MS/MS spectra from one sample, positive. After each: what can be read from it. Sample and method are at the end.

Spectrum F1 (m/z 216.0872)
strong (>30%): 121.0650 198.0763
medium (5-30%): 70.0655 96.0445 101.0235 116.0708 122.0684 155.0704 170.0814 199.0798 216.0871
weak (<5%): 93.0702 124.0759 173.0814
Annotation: Likely Succinyl-L-proline, O=C(O)CCC(=O)N1CCCC1C(=O)O (C9H13NO5, [M+H]+). tR 0.8 min.
Structure candidates for C9H13NO5 [M+H]+, most likely first: 0.87 Succinyl-L-proline, O=C(O)CCC(=O)N1CCCC1C(=O)O; 0.13 something else
Peak assignments: 70.0655 = C4H8N+ pyrrolinium (proline/pyrrolidine immonium); 96.0445 = C5H6NO+; 101.0235 = C4H5O3+; 116.0708 = C5H10NO2+; 121.0650 = C8H9O+ loss of CH5NO4; 124.0759 = C7H10NO+ loss of C2H4O4; 155.0704 = C8H11O3+ loss of CH3NO2; 170.0814 = C8H12NO3+ loss of CH2O2; 198.0763 = C9H12NO4+ loss of H2O; 216.0871 = C9H14NO5+ precursor

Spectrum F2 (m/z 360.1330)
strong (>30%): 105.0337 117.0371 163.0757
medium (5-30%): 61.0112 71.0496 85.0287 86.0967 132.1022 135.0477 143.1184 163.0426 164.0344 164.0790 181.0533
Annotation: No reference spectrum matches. Formula candidates: C12H26NO9S+, score 0.81. Assuming C12H26NO9S+: main product ions: 181.0533 C6H13O4S+, 164.0344 C8H6NO3+, 163.0757 C10H11O2+, 163.0426 C6H11O3S+, 135.0477 C5H11O2S+, 117.0371 C5H9OS+, 105.0337 C7H5O+, 85.0287 C4H5O2+, 71.0496 C4H7O+, 61.0112 C2H5S+. tR 0.8 min.

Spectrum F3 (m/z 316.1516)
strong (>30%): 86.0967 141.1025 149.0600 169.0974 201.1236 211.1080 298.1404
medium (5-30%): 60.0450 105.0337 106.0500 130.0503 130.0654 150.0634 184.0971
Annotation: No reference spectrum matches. Formula candidates: C13H22N3O6+, score 0.50. Mass differences fit H2O to 298.1404. Small ions: 169.0974 C8H13N2O2+, 141.1025 C7H13N2O+, 130.0654 C9H8N+, 130.0503 C5H8NO3+, 106.0500 C3H8NO3+, 86.0967 C5H12N+, 60.0450 C2H6NO+. tR 0.8 min.

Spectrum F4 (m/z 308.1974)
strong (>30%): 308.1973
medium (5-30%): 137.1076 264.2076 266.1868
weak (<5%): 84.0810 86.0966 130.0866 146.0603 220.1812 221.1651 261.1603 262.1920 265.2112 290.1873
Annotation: The ion is C16H26N3O3+. This scan alone may not settle the call. tR 0.8 min.
Peak assignments: 84.0810 = C5H10N+; 86.0966 = C5H12N+; 130.0866 = C6H12NO2+; 137.1076 = C8H13N2+; 146.0603 = C9H8NO+; 220.1812 = C13H22N3+ loss of C3H4O3; 221.1651 = C13H21N2O+ loss of C3H5NO2; 261.1603 = C15H21N2O2+ loss of CH5NO; 262.1920 = C15H24N3O+ loss of CH2O2; 264.2076 = C15H26N3O+ loss of CO2; 266.1868 = C14H24N3O2+ loss of C2H2O; 290.1873 = C16H24N3O2+ loss of H2O; 308.1973 = C16H26N3O3+ precursor

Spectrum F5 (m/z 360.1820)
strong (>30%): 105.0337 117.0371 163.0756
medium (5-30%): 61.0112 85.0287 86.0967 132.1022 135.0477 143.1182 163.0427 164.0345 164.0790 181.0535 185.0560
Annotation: The ion is C20H26NO5+. This scan alone may not settle the call. tR 0.8 min.
Peak assignments: 85.0287 = C4H5O2+; 105.0337 = C7H5O+; 163.0756 = C10H11O2+; 164.0345 = C8H6NO3+

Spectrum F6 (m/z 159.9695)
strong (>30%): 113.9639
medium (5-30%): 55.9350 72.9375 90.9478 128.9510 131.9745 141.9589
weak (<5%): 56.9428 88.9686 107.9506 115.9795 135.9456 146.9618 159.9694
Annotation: Likely inorganic or metal-containing ion. tR 0.8 min.

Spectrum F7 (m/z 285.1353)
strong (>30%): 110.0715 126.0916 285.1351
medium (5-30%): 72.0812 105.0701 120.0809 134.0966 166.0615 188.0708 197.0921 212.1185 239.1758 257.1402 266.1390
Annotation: [M+H]+ of C15H16N4O2; a weak lead is CYCLO(-HIS-PHE), O=C1NC(Cc2cnc[nH]2)C(=O)NC1Cc1ccccc1 or something close to it. tR 0.8 min.
Structure candidates, most likely first: 0.51 CYCLO(-HIS-PHE), O=C1NC(Cc2cnc[nH]2)C(=O)NC1Cc1ccccc1 as [M+H]+; 0.04 Phe-his, NC(Cc1ccccc1)C(=O)NC(Cc1cnc[nH]1)C(=O)O as [M+H-H2O]+; 0.45 something else
Peak assignments: 72.0812 = C4H10N+; 105.0701 = C8H9+; 110.0715 = C5H8N3+; 120.0809 = C8H10N+; 126.0916 = C7H12NO+; 134.0966 = C9H12N+; 166.0615 = C7H8N3O2+; 188.0708 = C11H10NO2+ loss of C4H7N3; 212.1185 = C13H14N3+ loss of C2H3NO2; 257.1402 = C14H17N4O+ loss of CO; 285.1351 = C15H17N4O2+ precursor

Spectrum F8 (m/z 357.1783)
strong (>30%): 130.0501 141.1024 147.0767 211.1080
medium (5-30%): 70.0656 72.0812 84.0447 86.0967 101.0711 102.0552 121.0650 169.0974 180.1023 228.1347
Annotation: Likely formula C15H24N4O6 ([M+H]+, ion C15H25N4O6+). This scan alone may not settle the call. tR 0.8 min.
Peak assignments: 70.0656 = C4H8N+; 72.0812 = C4H10N+; 84.0447 = C4H6NO+; 86.0967 = C5H12N+; 101.0711 = C4H9N2O+; 102.0552 = C4H8NO2+; 121.0650 = C8H9O+; 130.0501 = C5H8NO3+; 141.1024 = C7H13N2O+; 147.0767 = C5H11N2O3+; 169.0974 = C8H13N2O2+; 180.1023 = C10H14NO2+; 211.1080 = C10H15N2O3+; 228.1347 = C10H18N3O3+

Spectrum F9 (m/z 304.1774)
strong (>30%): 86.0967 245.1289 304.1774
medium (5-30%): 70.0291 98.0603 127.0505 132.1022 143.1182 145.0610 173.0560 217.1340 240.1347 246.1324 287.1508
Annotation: Likely N=C(N)NCCCC1NC(=O)C(Cc2ccccc2)NC1=O or a close isomer (C15H21N5O2, [M+H]+). tR 0.9 min.
Structure candidates for C15H21N5O2 [M+H]+, most likely first: 0.71 N=C(N)NCCCC1NC(=O)C(Cc2ccccc2)NC1=O; 0.29 something else
Peak assignments: 70.0291 = C3H4NO+; 86.0967 = C5H12N+; 98.0603 = C5H8NO+; 127.0505 = C5H7N2O2+; 132.1022 = C6H14NO2+; 143.1182 = C7H15N2O+; 217.1340 = C13H17N2O+ loss of C2H5N3O; 245.1289 = C14H17N2O2+ loss of CH5N3; 287.1508 = C15H19N4O2+ loss of NH3; 304.1774 = C15H22N5O2+ precursor

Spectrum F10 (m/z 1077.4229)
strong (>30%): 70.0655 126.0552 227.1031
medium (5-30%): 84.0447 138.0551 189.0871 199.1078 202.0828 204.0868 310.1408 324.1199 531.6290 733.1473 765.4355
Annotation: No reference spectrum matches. No confident formula. Small ions: 138.0551 C7H8NO2+, 126.0552 C6H8NO2+, 84.0447 C4H6NO+, 70.0655 C4H8N+. tR 0.9 min.

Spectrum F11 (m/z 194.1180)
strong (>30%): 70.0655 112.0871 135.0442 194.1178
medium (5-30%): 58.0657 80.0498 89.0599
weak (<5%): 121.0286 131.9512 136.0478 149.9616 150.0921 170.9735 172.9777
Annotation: Likely formula C11H15NO2 ([M+H]+, ion C11H16NO2+). This scan alone may not settle the call. tR 0.9 min.
Peak assignments: 58.0657 = C3H8N+; 70.0655 = C4H8N+; 80.0498 = C5H6N+; 121.0286 = C7H5O2+ loss of C4H11N; 135.0442 = C8H7O2+ loss of C3H9N; 150.0921 = C9H12NO+ loss of C2H4O; 194.1178 = C11H16NO2+ precursor

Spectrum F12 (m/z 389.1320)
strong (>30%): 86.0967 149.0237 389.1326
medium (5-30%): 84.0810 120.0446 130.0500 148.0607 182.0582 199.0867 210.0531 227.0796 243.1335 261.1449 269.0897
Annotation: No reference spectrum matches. Formula candidates: C12H26N2O10P+, score 0.09. Small ions: 148.0607 C5H10NO4+, 130.0500 C5H8NO3+, 86.0967 C5H12N+, 84.0810 C5H10N+. tR 0.9 min.

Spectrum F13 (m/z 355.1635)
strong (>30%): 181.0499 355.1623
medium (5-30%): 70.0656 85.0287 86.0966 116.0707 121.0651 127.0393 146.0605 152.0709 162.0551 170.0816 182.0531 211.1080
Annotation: Likely formula C15H22N4O6 ([M+H]+, ion C15H23N4O6+). tR 0.9 min.
Peak assignments: 70.0656 = C4H8N+; 85.0287 = C4H5O2+; 86.0966 = C5H12N+; 116.0707 = C5H10NO2+; 121.0651 = C8H9O+; 127.0393 = C6H7O3+; 146.0605 = C9H8NO+; 152.0709 = C8H10NO2+; 162.0551 = C9H8NO2+; 170.0816 = C8H12NO3+; 181.0499 = C9H9O4+; 211.1080 = C10H15N2O3+; 355.1623 = C15H23N4O6+ precursor

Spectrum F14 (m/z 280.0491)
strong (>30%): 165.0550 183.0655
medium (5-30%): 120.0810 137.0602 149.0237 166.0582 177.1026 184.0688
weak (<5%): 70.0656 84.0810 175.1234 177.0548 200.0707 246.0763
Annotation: Tentative composition C9H14NO7S+. Much of the strong signal is not assigned to this ion. tR 0.9 min.

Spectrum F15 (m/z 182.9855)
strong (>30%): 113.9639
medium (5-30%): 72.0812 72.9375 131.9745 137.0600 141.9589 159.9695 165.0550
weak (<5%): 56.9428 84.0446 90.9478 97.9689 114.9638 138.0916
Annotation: Likely inorganic or metal-containing ion. tR 0.9 min.

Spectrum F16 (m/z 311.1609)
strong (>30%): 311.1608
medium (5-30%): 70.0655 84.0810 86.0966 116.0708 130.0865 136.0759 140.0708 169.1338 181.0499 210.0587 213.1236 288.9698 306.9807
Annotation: Tentative composition C15H23N2O5+. This scan alone may not settle the call. tR 0.9 min.
Peak assignments: 70.0655 = C4H8N+; 84.0810 = C5H10N+; 86.0966 = C5H12N+; 116.0708 = C5H10NO2+; 130.0865 = C6H12NO2+; 136.0759 = C8H10NO+; 140.0708 = C7H10NO2+; 169.1338 = C9H17N2O+; 181.0499 = C9H9O4+; 213.1236 = C10H17N2O3+ loss of C5H6O2; 311.1608 = C15H23N2O5+ precursor

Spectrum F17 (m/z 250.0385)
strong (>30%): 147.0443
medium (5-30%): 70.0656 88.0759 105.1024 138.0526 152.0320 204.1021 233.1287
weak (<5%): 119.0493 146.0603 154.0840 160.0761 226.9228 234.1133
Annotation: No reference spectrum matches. No confident formula. Small ions: 88.0759 C4H10NO+, 70.0656 C4H8N+. tR 0.9 min.

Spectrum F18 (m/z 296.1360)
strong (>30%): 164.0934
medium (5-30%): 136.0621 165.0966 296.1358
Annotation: [M+H]+ of C12H17N5O4; a weak lead is N6,N6-Dimethyladenosine, CN(C)c1ncnc2c1ncn2C1OC(CO)C(O)C1O or something close to it. tR 1.0 min.
Structure candidates for C12H17N5O4 [M+H]+, most likely first: 0.30 n6-ethyladenosine, CCNc1ncnc2c1ncn2C1OC(CO)C(O)C1O; 0.07 N6,N6-Dimethyladenosine, CN(C)c1ncnc2c1ncn2C1OC(CO)C(O)C1O; 0.63 something else
Peak assignments: 136.0621 = C5H6N5+; 164.0934 = C7H10N5+; 296.1358 = C12H18N5O4+ precursor

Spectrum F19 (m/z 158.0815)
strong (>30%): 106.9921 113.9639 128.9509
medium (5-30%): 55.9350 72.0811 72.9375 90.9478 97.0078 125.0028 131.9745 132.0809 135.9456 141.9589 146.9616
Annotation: Likely formula C7H11NO3 ([M+H]+, ion C7H12NO3+). Much of the strong signal is not assigned to this ion. tR 1.0 min.

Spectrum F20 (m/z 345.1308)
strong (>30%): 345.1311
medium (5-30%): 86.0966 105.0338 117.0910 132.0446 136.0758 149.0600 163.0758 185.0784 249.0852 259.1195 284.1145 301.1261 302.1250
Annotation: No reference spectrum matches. Formula candidates: C15H25N2O3S2+, score 0.13. Mass differences fit HNCO to 302.1250. Small ions: 136.0758 C8H10NO+, 117.0910 C6H13O2+, 86.0966 C5H12N+. tR 1.0 min.

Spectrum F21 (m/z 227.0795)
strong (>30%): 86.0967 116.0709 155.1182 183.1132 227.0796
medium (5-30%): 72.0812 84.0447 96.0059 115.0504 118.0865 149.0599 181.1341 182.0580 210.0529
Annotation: [M+Na]+ of C11H12N2O2; best candidate, uncertain: Tryptophan, NC(Cc1c[nH]c2ccccc12)C(=O)O. Likely class: Indoles and derivatives. This scan alone may not settle the call. tR 1.0 min.
Structure candidates for C11H12N2O2 [M+Na]+, most likely first: 0.67 Tryptophan, NC(Cc1c[nH]c2ccccc12)C(=O)O; 0.03 Isotryptophan, NC(Cc1cc2ccccc2[nH]1)C(=O)O; 0.30 something else
Peak assignments: 84.0447 = C4H6NO+; 96.0059 = C2H3NNaO2+; 115.0504 = C4H7N2O2+; 116.0709 = C5H10NO2+; 149.0599 = C9H9O2+ loss of C2H3N2Na; 182.0580 = C10H9NNaO+ loss of CH3NO; 210.0529 = C11H9NNaO2+ loss of NH3; 227.0796 = C11H12N2NaO2+ precursor

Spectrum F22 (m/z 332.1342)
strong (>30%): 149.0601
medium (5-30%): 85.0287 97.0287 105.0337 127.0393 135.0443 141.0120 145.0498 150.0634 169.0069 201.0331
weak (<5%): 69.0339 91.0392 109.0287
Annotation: Likely formula C14H18O8 ([M+NH4]+, ion C14H22NO8+). This scan alone may not settle the call. tR 1.0 min.
Peak assignments: 85.0287 = C4H5O2+; 97.0287 = C5H5O2+; 105.0337 = C7H5O+; 127.0393 = C6H7O3+; 135.0443 = C8H7O2+; 145.0498 = C6H9O4+; 149.0601 = C9H9O2+

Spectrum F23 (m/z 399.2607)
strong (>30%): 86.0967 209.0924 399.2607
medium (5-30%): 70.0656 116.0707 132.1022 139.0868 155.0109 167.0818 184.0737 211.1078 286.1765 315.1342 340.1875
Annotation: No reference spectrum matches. Formula candidates: C19H35N4O5+, score 0.37. Mass differences fit C3H9N to 340.1875. Small ions: 167.0818 C8H11N2O2+, 139.0868 C7H11N2O+, 132.1022 C6H14NO2+, 116.0707 C5H10NO2+, 86.0967 C5H12N+, 70.0656 C4H8N+. tR 1.1 min.

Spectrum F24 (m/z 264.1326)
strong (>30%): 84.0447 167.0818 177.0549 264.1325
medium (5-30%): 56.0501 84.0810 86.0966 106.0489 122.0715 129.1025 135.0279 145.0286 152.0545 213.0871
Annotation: Likely formula C11H19N3O3 ([M+Na]+, ion C11H19N3NaO3+). This ion alone may not settle the call. tR 1.1 min.
Peak assignments: 56.0501 = C3H6N+; 84.0447 = C4H6NO+; 84.0810 = C5H10N+; 86.0966 = C5H12N+; 122.0715 = C6H8N3+; 129.1025 = C6H13N2O+; 145.0286 = C9H5O2+; 167.0818 = C8H11N2O2+ loss of C3H8NNaO; 264.1325 = C11H19N3NaO3+ precursor

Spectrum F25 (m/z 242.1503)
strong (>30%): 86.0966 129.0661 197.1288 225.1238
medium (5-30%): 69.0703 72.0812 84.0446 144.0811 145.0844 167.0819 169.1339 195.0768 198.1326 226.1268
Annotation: [M+H]+ of C11H19N3O3; a weak lead is CC(C)CC1NC(=O)C(CCC(N)=O)NC1=O or something close to it. tR 1.1 min.
Structure candidates for C11H19N3O3 [M+H]+, most likely first: 0.60 CC(C)CC1NC(=O)C(CCC(N)=O)NC1=O; 0.03 3-(5-butan-2-yl-3,6-dioxopiperazin-2-yl)propanamide, CCC(C)C1NC(=O)C(CCC(N)=O)NC1=O (in silico); 0.37 something else
Peak assignments: 69.0703 = C5H9+; 72.0812 = C4H10N+; 84.0446 = C4H6NO+; 86.0966 = C5H12N+; 129.0661 = C5H9N2O2+; 144.0811 = C10H10N+ loss of CH10N2O3; 167.0819 = C8H11N2O2+ loss of C3H9NO; 169.1339 = C9H17N2O+ loss of C2H3NO2; 197.1288 = C10H17N2O2+ loss of CH3NO; 225.1238 = C11H17N2O3+ loss of NH3

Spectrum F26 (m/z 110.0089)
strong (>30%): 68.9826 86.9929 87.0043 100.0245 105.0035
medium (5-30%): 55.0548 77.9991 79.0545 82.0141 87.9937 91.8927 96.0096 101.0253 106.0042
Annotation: Likely magnesium adduct ion: MgC3H4NO2+. tR 1.1 min.

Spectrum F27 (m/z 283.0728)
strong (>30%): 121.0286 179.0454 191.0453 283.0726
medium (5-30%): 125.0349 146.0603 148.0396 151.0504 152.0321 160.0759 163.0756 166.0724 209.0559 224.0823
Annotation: Likely PyroGlu-Met, CSCCC(NC(=O)C1CCC(=O)N1)C(=O)O or a close isomer (C10H16N2O4S, [M+Na]+). Likely class: Carboxylic acids and derivatives. This ion alone may not settle the call. tR 1.1 min.
Peak assignments: 121.0286 = C7H5O2+; 125.0349 = C5H5N2O2+; 146.0603 = C9H8NO+; 148.0396 = C8H6NO2+; 151.0504 = C7H7N2O2+; 152.0321 = C5H7NNaO3+; 179.0454 = C8H7N2O3+; 283.0726 = C10H16N2NaO4S+ precursor

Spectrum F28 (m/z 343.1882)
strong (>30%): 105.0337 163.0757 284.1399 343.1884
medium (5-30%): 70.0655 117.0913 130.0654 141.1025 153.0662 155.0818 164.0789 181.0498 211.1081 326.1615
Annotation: Tentative composition C17H23N6O2+. tR 1.1 min.
Structure candidates for C17H22N6O2 [M+H]+, most likely first: 0.35 NC(N)=NCCCC1NC(=O)C(Cc2c[nH]c3ccccc23)NC1=O; 0.65 something else
Peak assignments: 70.0655 = C4H8N+; 105.0337 = C7H5O+; 117.0913 = C6H13O2+; 130.0654 = C9H8N+; 141.1025 = C7H13N2O+; 153.0662 = C7H9N2O2+; 155.0818 = C7H11N2O2+; 163.0757 = C10H11O2+; 284.1399 = C16H18N3O2+ loss of CH5N3; 326.1615 = C17H20N5O2+ loss of NH3; 343.1884 = C17H23N6O2+ precursor

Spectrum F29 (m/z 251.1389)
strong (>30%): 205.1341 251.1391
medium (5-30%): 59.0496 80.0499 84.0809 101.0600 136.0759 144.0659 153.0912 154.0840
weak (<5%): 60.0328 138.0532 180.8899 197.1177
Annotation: The ion is C13H19N2O3+. This scan alone may not settle the call. tR 1.1 min.
Peak assignments: 59.0496 = C3H7O+; 80.0499 = C5H6N+; 84.0809 = C5H10N+; 101.0600 = C5H9O2+; 136.0759 = C8H10NO+; 144.0659 = C6H10NO3+; 153.0912 = C9H13O2+ loss of C4H6N2O; 197.1177 = C11H17O3+ loss of C2H2N2; 205.1341 = C12H17N2O+ loss of CH2O2; 251.1391 = C13H19N2O3+ precursor

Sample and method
Sample origin: Mus musculus
Mass spectrometer: Q Exactive
Sample: method: C18 positive mode DDA Q Exactive; material: feces
Data set: Maternal Infant Mouse Antibiotics
Keywords: antibiotics, milk
Accession: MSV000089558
